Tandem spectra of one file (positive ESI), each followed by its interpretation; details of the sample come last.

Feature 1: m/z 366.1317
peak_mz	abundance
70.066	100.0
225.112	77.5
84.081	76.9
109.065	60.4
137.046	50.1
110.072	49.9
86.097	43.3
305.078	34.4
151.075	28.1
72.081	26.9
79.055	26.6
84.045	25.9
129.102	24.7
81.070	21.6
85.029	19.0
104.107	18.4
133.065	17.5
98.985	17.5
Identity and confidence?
Small ions: 110.072 C5H8N3+, 109.065 C7H9O+, 104.107 C5H14NO+, 86.097 C5H12N+, 85.029 C4H5O2+, 84.081 C5H10N+, 84.045 C4H6NO+, 81.070 C6H9+, 79.055 C6H7+, 72.081 C4H10N+, 70.066 C4H8N+. It comes off at 2.1 min.

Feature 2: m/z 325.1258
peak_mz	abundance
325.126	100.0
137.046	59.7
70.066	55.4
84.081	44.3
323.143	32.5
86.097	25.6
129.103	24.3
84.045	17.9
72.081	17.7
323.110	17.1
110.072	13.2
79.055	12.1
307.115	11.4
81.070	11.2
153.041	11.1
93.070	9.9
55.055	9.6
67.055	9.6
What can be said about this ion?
Small ions: 110.072 C5H8N3+, 93.070 C7H9+, 86.097 C5H12N+, 84.081 C5H10N+, 84.045 C4H6NO+, 81.070 C6H9+, 79.055 C6H7+, 72.081 C4H10N+, 70.066 C4H8N+, 67.055 C5H7+, 55.055 C4H7+. Candidate ion formulas, none certain: C12H17N6O5+, score 0.14. It comes off at 2.0 min.

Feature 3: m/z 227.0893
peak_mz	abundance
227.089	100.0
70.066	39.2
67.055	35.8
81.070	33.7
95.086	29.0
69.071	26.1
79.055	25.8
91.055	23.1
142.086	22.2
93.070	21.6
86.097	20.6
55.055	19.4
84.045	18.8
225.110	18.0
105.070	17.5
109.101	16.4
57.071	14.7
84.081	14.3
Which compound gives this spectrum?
Small ions: 95.086 C7H11+, 91.055 C7H7+, 84.081 C5H10N+, 84.045 C4H6NO+, 81.070 C6H9+, 70.066 C4H8N+, 69.071 C5H9+, 67.055 C5H7+, 57.071 C4H9+, 55.055 C4H7+. It comes off at 2.1 min.

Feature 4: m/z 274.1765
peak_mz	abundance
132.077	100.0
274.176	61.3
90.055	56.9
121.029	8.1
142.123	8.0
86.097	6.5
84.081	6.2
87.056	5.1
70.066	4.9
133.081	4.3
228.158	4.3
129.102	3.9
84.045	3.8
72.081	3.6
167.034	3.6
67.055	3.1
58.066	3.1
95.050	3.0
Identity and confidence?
Candidate ion formulas, none certain: C12H24N3O4+, score 0.78. If right, neutral C12H23N3O4, [M+H]+. Under C12H24N3O4+: main product ions: 142.123 C8H16NO+, 132.077 C4H10N3O2+, 121.029 C7H5O2+, 90.055 C3H8NO2+, 87.056 C3H7N2O+, 86.097 C5H12N+, 84.081 C5H10N+, 70.066 C4H8N+. It comes off at 2.1 min.

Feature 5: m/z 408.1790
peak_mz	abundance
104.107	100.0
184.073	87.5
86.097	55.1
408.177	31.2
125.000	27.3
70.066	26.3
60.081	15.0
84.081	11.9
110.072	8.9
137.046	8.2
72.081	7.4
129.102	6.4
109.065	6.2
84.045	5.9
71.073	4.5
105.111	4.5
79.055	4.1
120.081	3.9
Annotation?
Candidate ion formulas, none certain: C17H23FN7O4+, score 0.89. If right, neutral C17H22FN7O4, [M+H]+. Under C17H23FN7O4+: peaks explained: 184.073 C4H11FN3O4+, 137.046 C5H5N4O+, 129.102 C6H13N2O+, 110.072 C5H8N3+, 109.065 C7H9O+, 104.107 C5H14NO+, 86.097 C5H12N+, 84.081 C5H10N+, 84.045 C4H6NO+, 72.081 C4H10N+, 70.066 C4H8N+, 60.081 C3H10N+. It comes off at 2.1 min.

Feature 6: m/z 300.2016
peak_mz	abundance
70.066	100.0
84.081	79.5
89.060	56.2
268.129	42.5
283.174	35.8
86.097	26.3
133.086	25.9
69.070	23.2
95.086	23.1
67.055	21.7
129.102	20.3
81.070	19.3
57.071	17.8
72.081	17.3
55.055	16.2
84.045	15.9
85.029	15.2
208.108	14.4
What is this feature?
Tentative composition C12H30NO7+. This scan alone may not settle the call. (p = 0.80). It comes off at 2.0 min.
Annotated peaks: 55.055 = C4H7+ | 57.071 = C4H9+ | 67.055 = C5H7+ | 69.070 = C5H9+ | 81.070 = C6H9+ | 85.029 = C4H5O2+ | 89.060 = C4H9O2+ | 95.086 = C7H11+ | 133.086 = C6H13O3+ | 283.174 = C12H27O7+ (loss of NH3)

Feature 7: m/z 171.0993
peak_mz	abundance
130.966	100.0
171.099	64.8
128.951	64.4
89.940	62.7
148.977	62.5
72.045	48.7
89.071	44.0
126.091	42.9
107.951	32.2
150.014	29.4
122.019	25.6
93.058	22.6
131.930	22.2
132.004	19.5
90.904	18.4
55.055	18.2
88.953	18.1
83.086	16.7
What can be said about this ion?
Tentative composition C12H12N+. The selected precursor is its M+1 isotope peak. It comes off at 2.0 min.

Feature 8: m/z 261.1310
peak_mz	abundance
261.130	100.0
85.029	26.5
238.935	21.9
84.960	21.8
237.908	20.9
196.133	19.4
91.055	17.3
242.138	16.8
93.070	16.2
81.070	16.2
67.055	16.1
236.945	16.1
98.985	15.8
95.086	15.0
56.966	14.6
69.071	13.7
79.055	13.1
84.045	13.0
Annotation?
Small ions: 95.086 C7H11+, 93.070 C7H9+, 91.055 C7H7+, 84.045 C4H6NO+, 81.070 C6H9+, 79.055 C6H7+, 69.071 C5H9+, 67.055 C5H7+. It comes off at 2.0 min.

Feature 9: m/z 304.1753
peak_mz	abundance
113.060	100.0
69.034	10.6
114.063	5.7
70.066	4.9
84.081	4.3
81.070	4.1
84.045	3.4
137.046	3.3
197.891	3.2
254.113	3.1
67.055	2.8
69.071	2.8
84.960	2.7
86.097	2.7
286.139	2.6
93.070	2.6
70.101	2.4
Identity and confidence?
[M+NH4]+ of C14H22O6, probably C=C(C)C(=O)OCCOCCOCCOC(=O)C(=C)C. (p = 0.70). It comes off at 2.0 min.
Structure candidates for C14H22O6 [M+NH4]+, most likely first: 0.70 C=C(C)C(=O)OCCOCCOCCOC(=O)C(=C)C | 0.30 something else
Annotated peaks: 69.034 = C4H5O+ | 81.070 = C6H9+ | 113.060 = C6H9O2+

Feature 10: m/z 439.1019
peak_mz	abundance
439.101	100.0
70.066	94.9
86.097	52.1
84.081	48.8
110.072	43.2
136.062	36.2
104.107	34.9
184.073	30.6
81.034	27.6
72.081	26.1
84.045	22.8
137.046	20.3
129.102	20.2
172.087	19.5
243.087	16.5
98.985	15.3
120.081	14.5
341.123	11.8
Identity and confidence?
Tentative composition C17H20N4O8P+. (p = 0.62). It comes off at 2.1 min.
Structure candidates for C17H19N4O8P [M+H]+, most likely first: 0.48 Cc1cc2nc3c(O)nc(=O)nc-3n(CC(O)C(O)C3COP(=O)(O)O3)c2cc1C | 0.52 something else
Annotated peaks: 70.066 = C4H8N+ | 72.081 = C4H10N+ | 81.034 = C5H5O+ | 84.045 = C4H6NO+ | 84.081 = C5H10N+ | 86.097 = C5H12N+ | 98.985 = H4O4P+ | 104.107 = C5H14NO+ | 110.072 = C5H8N3+ | 120.081 = C8H10N+ | 129.102 = C6H13N2O+ | 172.087 = C10H10N3+ | 439.101 = C17H20N4O8P+ (precursor)

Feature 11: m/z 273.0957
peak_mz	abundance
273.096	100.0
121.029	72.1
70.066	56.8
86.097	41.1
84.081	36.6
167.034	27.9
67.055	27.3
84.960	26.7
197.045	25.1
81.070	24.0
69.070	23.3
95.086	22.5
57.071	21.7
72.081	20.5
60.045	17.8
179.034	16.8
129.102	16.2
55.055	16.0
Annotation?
Small ions: 95.086 C7H11+, 86.097 C5H12N+, 84.081 C5H10N+, 81.070 C6H9+, 72.081 C4H10N+, 70.066 C4H8N+, 69.070 C5H9+, 67.055 C5H7+, 60.045 C2H6NO+, 57.071 C4H9+, 55.055 C4H7+. It comes off at 2.0 min.

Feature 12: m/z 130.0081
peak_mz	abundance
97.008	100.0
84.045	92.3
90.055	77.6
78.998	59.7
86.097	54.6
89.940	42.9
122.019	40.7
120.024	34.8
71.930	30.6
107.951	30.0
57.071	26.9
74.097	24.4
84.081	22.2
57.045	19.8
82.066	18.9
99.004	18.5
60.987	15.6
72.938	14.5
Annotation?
Unknown. It comes off at 1.9 min.

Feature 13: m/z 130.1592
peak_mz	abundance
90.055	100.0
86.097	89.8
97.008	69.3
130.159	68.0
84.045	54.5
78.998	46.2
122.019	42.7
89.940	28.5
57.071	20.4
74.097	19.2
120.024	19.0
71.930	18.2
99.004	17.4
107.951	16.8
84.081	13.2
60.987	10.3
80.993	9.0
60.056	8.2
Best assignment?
Tentative composition C8H20N+. Some main peaks are unassigned, so the spectrum may be mixed. It comes off at 2.0 min.

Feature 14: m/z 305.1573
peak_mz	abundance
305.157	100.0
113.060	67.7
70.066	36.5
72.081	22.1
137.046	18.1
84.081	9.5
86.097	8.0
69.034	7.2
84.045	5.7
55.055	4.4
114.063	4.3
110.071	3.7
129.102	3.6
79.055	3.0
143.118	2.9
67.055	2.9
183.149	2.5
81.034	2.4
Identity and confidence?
Small ions: 110.071 C5H8N3+, 86.097 C5H12N+, 84.081 C5H10N+, 84.045 C4H6NO+, 72.081 C4H10N+, 70.066 C4H8N+, 69.034 C4H5O+, 55.055 C4H7+. It comes off at 2.1 min.

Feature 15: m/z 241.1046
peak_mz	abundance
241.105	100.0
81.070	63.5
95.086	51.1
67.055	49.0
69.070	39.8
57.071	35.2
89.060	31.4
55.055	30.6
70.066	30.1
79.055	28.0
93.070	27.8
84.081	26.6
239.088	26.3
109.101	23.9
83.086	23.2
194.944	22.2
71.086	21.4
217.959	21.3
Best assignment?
Small ions: 109.101 C8H13+, 95.086 C7H11+, 89.060 C4H9O2+, 84.081 C5H10N+, 83.086 C6H11+, 81.070 C6H9+, 79.055 C6H7+, 71.086 C5H11+, 70.066 C4H8N+, 69.070 C5H9+, 67.055 C5H7+, 57.071 C4H9+, 55.055 C4H7+. It comes off at 2.0 min.

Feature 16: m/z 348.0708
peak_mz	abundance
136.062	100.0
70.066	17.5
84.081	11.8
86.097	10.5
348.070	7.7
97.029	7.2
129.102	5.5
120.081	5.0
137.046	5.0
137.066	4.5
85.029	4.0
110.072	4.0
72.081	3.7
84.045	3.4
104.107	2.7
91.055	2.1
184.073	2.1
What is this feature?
[M+H]+ of C10H14N5O7P, probably adenosine 5'-monophosphate, Nc1ncnc2c1ncn2C1OC(COP(=O)(O)O)C(O)C1O. Class: Purine nucleotides. (p = 0.77). It comes off at 2.1 min.
Structure candidates for C10H14N5O7P [M+H]+, most likely first: 0.77 adenosine 5'-monophosphate, Nc1ncnc2c1ncn2C1OC(COP(=O)(O)O)C(O)C1O | 0.03 2'-Adenylic acid, Nc1ncnc2c1ncn2C1OC(CO)C(O)C1OP(=O)(O)O | 0.20 something else
Annotated peaks: 70.066 = C4H8N+ | 84.081 = C5H10N+ | 85.029 = C4H5O2+ | 86.097 = C5H12N+ | 97.029 = C5H5O2+ | 110.072 = C5H8N3+ | 120.081 = C8H10N+ | 129.102 = C6H13N2O+ | 137.046 = C5H5N4O+ | 348.070 = C10H15N5O7P+ (precursor)

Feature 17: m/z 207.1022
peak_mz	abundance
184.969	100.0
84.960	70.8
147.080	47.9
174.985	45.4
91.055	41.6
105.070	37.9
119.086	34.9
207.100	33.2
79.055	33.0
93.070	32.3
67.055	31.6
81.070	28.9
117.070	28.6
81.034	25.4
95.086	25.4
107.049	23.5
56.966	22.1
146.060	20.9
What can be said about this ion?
Tentative composition C12H15O3+. This scan alone may not settle the call. (p = 0.65). It comes off at 2.1 min.
Annotated peaks: 67.055 = C5H7+ | 79.055 = C6H7+ | 81.034 = C5H5O+ | 81.070 = C6H9+ | 91.055 = C7H7+ | 93.070 = C7H9+ | 95.086 = C7H11+ | 105.070 = C8H9+ | 107.049 = C7H7O+ | 117.070 = C9H9+ (loss of C3H6O3) | 119.086 = C9H11+ (loss of C3H4O3) | 147.080 = C10H11O+ (loss of C2H4O2) | 207.100 = C12H15O3+ (precursor)

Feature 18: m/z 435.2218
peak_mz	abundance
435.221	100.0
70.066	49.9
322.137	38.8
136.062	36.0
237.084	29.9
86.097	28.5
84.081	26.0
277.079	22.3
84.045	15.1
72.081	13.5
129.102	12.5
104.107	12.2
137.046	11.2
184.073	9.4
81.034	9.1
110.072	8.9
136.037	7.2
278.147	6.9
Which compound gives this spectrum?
Small ions: 110.072 C5H8N3+, 104.107 C5H14NO+, 86.097 C5H12N+, 84.081 C5H10N+, 84.045 C4H6NO+, 81.034 C5H5O+, 72.081 C4H10N+, 70.066 C4H8N+. It comes off at 2.1 min.

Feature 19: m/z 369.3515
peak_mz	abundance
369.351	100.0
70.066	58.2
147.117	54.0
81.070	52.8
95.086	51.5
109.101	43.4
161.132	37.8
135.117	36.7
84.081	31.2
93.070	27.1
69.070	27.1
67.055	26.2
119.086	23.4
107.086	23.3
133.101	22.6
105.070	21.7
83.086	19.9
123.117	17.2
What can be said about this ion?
Small ions: 161.132 C12H17+, 147.117 C11H15+, 135.117 C10H15+, 133.101 C10H13+, 123.117 C9H15+, 119.086 C9H11+, 109.101 C8H13+, 107.086 C8H11+, 105.070 C8H9+, 95.086 C7H11+, 93.070 C7H9+, 84.081 C5H10N+, 83.086 C6H11+, 81.070 C6H9+, 70.066 C4H8N+, 69.070 C5H9+, 67.055 C5H7+. It comes off at 2.0 min.

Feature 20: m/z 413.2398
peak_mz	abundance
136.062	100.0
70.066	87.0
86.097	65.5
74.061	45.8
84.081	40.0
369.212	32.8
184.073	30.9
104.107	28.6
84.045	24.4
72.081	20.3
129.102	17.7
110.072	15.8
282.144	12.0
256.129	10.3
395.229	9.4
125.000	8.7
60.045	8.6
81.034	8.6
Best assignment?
Small ions: 104.107 C5H14NO+, 86.097 C5H12N+, 84.081 C5H10N+, 84.045 C4H6NO+, 81.034 C5H5O+, 74.061 C3H8NO+, 72.081 C4H10N+, 70.066 C4H8N+, 60.045 C2H6NO+. It comes off at 2.1 min.

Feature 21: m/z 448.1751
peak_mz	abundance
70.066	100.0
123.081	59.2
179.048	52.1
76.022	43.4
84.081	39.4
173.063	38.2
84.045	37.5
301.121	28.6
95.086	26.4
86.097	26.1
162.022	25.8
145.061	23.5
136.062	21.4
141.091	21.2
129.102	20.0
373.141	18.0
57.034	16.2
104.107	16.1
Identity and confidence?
Tentative composition C18H30N3O8S+. (p = 0.53). It comes off at 2.0 min.
Annotated peaks: 57.034 = C3H5O+ | 70.066 = C4H8N+ | 76.022 = C2H6NS+ | 84.045 = C4H6NO+ | 84.081 = C5H10N+ | 86.097 = C5H12N+ | 95.086 = C7H11+ | 104.107 = C5H14NO+ | 123.081 = C8H11O+ | 129.102 = C6H13N2O+ | 136.062 = C4H10NO4+ | 141.091 = C8H13O2+ | 145.061 = C5H9N2O3+ | 162.022 = C5H8NO3S+ | 173.063 = C8H13O2S+

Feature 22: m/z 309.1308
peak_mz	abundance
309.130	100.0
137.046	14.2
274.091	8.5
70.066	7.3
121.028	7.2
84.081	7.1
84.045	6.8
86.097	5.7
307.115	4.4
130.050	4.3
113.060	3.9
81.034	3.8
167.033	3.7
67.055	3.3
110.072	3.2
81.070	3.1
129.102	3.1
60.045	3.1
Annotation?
Small ions: 130.050 C5H8NO3+, 110.072 C5H8N3+, 86.097 C5H12N+, 84.081 C5H10N+, 84.045 C4H6NO+, 81.070 C6H9+, 81.034 C5H5O+, 70.066 C4H8N+, 67.055 C5H7+, 60.045 C2H6NO+. It comes off at 2.0 min.

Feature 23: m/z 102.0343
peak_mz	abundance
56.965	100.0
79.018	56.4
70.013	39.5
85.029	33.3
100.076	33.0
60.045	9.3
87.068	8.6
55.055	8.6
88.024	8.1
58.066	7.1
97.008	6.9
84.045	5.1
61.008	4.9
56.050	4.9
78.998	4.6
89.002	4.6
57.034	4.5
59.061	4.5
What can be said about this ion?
No confident match or formula. It comes off at 2.0 min.

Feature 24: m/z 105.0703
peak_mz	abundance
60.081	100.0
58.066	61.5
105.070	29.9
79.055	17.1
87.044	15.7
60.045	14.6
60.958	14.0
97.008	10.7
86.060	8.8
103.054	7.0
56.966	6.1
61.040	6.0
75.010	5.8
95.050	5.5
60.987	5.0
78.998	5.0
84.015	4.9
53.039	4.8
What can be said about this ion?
Tentative composition C8H9+. Possibly formed in the source. It comes off at 2.0 min.

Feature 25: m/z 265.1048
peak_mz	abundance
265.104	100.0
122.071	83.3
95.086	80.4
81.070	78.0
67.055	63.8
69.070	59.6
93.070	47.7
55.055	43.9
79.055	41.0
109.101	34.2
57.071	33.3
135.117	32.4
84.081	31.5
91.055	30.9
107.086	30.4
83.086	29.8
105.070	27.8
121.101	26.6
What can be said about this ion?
Small ions: 135.117 C10H15+, 122.071 C6H8N3+, 121.101 C9H13+, 109.101 C8H13+, 107.086 C8H11+, 105.070 C8H9+, 95.086 C7H11+, 93.070 C7H9+, 91.055 C7H7+, 84.081 C5H10N+, 83.086 C6H11+, 81.070 C6H9+, 79.055 C6H7+, 69.070 C5H9+, 67.055 C5H7+, 57.071 C4H9+, 55.055 C4H7+. Candidate ion formulas, none certain: C10H13N6O3+, score 0.09. It comes off at 2.0 min.

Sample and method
Organism or sample type: Mus musculus
MS platform: Q Exactive
Preparation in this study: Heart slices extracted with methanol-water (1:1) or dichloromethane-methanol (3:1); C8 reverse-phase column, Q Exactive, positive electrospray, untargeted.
Sample: material: heart slices; extract: methanol-water (1:1); latitude and longitude as deposited: 35.19 N, 97.44 W; method: C8 column, positive mode, Q Exactive
Title: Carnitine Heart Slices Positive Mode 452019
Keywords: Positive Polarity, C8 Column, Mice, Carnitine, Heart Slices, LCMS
